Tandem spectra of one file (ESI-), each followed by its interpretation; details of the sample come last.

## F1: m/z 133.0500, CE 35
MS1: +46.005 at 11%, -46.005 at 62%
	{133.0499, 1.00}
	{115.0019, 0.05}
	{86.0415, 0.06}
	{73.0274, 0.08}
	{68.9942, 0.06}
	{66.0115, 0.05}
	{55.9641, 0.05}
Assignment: Tentative composition C5H9O4-. RT = 6 s

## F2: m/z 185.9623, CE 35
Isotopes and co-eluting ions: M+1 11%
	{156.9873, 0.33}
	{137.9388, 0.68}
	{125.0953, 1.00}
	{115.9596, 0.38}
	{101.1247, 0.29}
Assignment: Reads as inorganic or metal-containing ion. This scan alone may not settle the call. Estimated probability 0.78. RT = 27 s

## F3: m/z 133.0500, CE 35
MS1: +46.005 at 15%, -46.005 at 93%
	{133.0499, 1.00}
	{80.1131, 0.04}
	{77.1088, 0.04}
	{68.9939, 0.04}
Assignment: Composition C5H9O4-; not identified further. RT = 30 s

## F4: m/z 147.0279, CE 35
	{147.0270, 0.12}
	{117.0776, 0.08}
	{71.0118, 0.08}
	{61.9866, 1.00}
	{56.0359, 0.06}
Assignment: Reads as inorganic or metal-containing ion. This scan alone may not settle the call. Estimated probability 0.77. The spectrum may be mixed. RT = 40 s

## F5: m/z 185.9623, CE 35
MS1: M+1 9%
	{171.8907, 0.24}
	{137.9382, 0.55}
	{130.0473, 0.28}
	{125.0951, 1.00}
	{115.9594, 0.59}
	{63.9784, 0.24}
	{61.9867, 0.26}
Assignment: Reads as inorganic or metal-containing ion. This scan alone may not settle the call. Estimated probability 0.78. RT = 51 s

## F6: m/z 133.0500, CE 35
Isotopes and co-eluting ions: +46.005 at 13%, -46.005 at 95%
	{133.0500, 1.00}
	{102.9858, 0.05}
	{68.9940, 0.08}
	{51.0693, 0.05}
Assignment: Tentative composition C5H9O4-. RT = 54 s

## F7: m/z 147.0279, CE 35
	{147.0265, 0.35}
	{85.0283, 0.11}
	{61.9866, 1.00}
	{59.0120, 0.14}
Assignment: Reads as inorganic or metal-containing ion. This scan alone may not settle the call. Estimated probability 0.78. The spectrum may be mixed. RT = 64 s

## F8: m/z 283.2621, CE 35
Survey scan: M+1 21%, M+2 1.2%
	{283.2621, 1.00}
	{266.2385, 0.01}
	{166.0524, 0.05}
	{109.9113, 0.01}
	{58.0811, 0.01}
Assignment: Tentative composition C18H35O2-. RT = 64 s

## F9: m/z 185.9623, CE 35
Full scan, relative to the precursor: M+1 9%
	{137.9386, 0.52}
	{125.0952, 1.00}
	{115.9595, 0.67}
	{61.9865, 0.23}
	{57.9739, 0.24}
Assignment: Reads as inorganic or metal-containing ion. Estimated probability 0.80. RT = 75 s

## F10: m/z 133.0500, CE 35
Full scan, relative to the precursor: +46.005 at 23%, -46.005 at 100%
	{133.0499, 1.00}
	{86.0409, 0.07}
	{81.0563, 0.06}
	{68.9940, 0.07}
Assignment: Composition C5H9O4-; not identified further. RT = 78 s

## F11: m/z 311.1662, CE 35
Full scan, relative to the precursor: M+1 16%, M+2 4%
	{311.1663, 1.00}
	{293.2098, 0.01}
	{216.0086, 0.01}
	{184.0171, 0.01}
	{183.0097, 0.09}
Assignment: Composition C17H27O3S-; not identified further. This scan alone may not settle the call. RT = 90 s

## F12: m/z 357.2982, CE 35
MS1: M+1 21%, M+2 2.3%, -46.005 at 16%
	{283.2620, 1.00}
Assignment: Composition C21H41O4-; not identified further. This scan alone may not settle the call. RT = 92 s

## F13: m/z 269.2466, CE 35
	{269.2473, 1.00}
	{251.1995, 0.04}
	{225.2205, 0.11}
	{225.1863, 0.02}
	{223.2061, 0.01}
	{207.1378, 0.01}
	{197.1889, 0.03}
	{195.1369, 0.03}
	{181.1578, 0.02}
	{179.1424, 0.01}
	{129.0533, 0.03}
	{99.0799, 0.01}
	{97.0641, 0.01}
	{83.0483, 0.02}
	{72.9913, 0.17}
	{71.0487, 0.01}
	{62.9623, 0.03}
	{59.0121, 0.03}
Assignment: Tentative composition C17H33O2-. The spectrum may be mixed. RT = 95 s

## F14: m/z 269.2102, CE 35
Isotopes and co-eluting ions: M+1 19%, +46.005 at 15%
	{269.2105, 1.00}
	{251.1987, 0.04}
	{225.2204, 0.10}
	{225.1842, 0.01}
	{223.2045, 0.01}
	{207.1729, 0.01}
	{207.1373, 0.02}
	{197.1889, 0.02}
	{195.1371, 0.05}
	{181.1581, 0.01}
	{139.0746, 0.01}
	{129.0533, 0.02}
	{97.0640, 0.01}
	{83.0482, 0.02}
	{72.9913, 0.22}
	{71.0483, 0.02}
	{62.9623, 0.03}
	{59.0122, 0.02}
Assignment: Tentative composition C16H29O3-. RT = 98 s

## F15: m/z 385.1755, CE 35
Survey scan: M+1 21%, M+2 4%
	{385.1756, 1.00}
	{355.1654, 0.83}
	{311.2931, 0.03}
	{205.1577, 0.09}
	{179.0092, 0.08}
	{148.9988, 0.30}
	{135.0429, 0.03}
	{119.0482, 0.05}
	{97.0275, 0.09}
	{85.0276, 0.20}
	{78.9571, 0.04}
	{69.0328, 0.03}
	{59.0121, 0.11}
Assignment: Reads as metal adduct ion. Estimated probability 0.50. RT = 98 s

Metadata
Species: Mus musculus
Acquired on: Thermo Q Exactive Orbitrap
Study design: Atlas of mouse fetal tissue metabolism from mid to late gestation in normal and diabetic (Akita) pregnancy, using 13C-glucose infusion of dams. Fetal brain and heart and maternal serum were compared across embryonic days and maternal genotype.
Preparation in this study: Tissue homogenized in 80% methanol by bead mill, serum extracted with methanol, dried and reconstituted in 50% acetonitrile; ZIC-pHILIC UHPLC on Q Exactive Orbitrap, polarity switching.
This injection: treatment: 13C-glucose infusion of dam for 3 hours; health: normal pregnancy (euglycemic); genotype: wild type dam; material: fetal brain; time: embryonic day 10
Dataset: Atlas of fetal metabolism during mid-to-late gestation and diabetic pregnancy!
